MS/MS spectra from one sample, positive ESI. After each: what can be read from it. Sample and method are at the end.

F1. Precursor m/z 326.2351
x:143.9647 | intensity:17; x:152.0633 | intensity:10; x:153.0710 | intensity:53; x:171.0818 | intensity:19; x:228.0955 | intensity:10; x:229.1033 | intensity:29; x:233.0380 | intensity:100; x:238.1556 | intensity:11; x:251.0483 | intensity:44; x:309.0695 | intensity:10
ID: Best ion formula, uncertain: C18H32NO4+. A better scan would help confirm this. Retention time: 11.7 min.

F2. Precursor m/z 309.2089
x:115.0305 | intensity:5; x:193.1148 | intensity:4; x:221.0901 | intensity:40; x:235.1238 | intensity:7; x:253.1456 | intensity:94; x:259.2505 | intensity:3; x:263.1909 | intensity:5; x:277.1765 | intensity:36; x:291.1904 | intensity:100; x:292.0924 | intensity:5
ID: The ion is C18H29O4+. A better scan would help confirm this. Much of the strong signal is not assigned to this ion. Retention time: 9.2 min.

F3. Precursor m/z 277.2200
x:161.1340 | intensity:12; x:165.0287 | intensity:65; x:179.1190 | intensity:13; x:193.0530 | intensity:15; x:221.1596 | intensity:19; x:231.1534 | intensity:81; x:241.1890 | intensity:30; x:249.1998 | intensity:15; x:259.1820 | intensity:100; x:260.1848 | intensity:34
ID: Best ion formula, uncertain: C18H29O2+. A better scan would help confirm this. Much of the strong signal is not assigned to this ion. Retention time: 9.0 min.

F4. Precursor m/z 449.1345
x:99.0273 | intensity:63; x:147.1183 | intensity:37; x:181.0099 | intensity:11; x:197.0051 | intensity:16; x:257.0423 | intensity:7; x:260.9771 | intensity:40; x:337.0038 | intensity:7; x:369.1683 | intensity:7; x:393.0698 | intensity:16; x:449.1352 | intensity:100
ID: Losses from the precursor: HPO3 to 369.1683. Low-mass fragments fit 147.1183 C11H15+. Ranked ion formulas (unconfirmed): C19H31O6P2S+ 0.38. Retention time: 10.9 min.

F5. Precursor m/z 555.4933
x:278.2124 | intensity:5; x:409.3331 | intensity:2; x:499.0712 | intensity:6; x:503.5304 | intensity:8; x:520.4802 | intensity:19 | ion:C36H60N2+•; x:521.4537 | intensity:28; x:537.5047 | intensity:3; x:538.4679 | intensity:100 | ion:C36H60NO2+ loss of NH3; x:539.4398 | intensity:3
ID: Tentatively the lipid FA 18:3 amide (C18H31NO, [2M+H]+). This ion alone may not settle the call. Estimated probability 0.57. Retention time: 11.2 min.

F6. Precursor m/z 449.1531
x:120.9822 | intensity:2; x:147.1179 | intensity:3; x:260.9942 | intensity:20 | ion:C5H11O8P2+ loss of C14H20; x:337.0262 | intensity:51 | ion:C11H15O8P2+ loss of C8H16; x:354.1953 | intensity:5; x:386.0449 | intensity:7; x:392.1523 | intensity:3; x:393.0893 | intensity:100 | ion:C15H23O8P2+ loss of C4H8; x:418.0736 | intensity:5; x:449.1515 | intensity:23 | ion:C19H31O8P2+ precursor
ID: Best ion formula, uncertain: C19H31O8P2+. A better scan would help confirm this. Estimated probability 0.70. Retention time: 9.8 min.
Chance of each structure for C19H30O8P2 [M+H]+: CC(C)(C)c1ccc(OP2(=O)OCC3(COP(=O)(O)OC3)CO2)c(C(C)(C)C)c1 (32%) | other (68%)

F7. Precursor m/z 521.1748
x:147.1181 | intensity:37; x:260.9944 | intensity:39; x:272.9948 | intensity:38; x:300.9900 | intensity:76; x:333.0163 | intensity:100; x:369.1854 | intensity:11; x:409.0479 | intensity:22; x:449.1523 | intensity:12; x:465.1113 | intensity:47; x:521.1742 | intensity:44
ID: Losses from the precursor: C4H8 to 465.1113. Low-mass fragments fit 147.1181 C11H15+. Ranked ion formulas (unconfirmed): C22H35O10P2+ 0.21; C23H29N4O8S+ 0.11. Retention time: 10.3 min.

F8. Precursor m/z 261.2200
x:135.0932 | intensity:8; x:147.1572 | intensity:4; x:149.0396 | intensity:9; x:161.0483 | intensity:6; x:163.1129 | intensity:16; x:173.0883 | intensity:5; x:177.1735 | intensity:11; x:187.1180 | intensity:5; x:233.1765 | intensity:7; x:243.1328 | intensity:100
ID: Not annotated. Retention time: 10.7 min.

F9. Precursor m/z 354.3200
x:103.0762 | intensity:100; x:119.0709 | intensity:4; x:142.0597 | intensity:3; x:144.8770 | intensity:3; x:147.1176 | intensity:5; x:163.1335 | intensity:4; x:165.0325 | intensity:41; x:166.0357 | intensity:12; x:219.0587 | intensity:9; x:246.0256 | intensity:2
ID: Low-mass fragments fit 147.1176 C11H15+, 103.0762 C5H11O2+. Retention time: 12.2 min.

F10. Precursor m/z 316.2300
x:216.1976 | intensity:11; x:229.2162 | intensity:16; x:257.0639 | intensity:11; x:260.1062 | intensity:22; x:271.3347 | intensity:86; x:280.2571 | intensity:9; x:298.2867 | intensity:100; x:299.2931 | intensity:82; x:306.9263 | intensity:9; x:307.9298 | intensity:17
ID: Best ion formula, uncertain: C20H30NO2+. Retention time: 10.0 min.

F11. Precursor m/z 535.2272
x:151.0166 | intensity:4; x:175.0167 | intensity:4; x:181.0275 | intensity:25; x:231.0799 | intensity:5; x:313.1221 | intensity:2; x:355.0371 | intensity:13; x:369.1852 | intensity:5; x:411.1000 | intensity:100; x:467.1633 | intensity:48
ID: Losses from the precursor: C5H8 to 467.1633. Ranked ion formulas (unconfirmed): C24H41O9P2+ 0.24; C29H37NaO6P+ 0.17. Retention time: 10.5 min.

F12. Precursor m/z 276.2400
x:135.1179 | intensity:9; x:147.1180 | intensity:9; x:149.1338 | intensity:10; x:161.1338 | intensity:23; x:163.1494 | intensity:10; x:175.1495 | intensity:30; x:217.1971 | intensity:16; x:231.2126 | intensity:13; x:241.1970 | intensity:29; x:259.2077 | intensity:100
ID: No annotation. Retention time: 10.6 min.

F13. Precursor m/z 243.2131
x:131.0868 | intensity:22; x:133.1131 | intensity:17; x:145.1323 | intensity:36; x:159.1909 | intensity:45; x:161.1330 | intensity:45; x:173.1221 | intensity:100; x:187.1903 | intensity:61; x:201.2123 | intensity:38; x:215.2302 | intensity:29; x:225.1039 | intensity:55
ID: Best ion formula, uncertain: C18H27+. This ion alone may not settle the call. Much of the strong signal is not assigned to this ion. Retention time: 10.3 min.

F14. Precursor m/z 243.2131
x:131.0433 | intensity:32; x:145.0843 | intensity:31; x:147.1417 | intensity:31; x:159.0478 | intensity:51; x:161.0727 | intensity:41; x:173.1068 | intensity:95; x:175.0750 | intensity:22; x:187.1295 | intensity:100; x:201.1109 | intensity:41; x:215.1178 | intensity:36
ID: Not annotated. Retention time: 9.2 min.

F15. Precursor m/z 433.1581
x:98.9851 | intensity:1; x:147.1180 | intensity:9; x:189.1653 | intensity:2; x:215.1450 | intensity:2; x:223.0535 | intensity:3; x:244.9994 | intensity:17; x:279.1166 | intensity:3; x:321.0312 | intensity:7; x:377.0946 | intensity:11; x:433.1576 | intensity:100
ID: Losses from the precursor: C4H8 to 377.0946. Low-mass fragments fit 147.1180 C11H15+. Ranked ion formulas (unconfirmed): C19H31O7P2+ 0.36; C24H27NaO4P+ 0.09. Retention time: 11.3 min.

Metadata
Organism: Mus musculus
Instrument: LTQ Orbitrap Velos
Preparation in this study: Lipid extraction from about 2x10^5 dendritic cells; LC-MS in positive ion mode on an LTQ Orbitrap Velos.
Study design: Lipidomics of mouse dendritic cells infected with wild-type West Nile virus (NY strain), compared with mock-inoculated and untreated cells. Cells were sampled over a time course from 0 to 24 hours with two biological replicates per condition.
Treatment: West Nile virus wild type (WNV-NY)
Material: dendritic cells
Method: lipidomics, positive mode, LTQ Orbitrap Velos
Time: 24 h
Data set: Mouse dendritic cell lipidome response to wild-type West Nile virus (WNV-NY)
Repository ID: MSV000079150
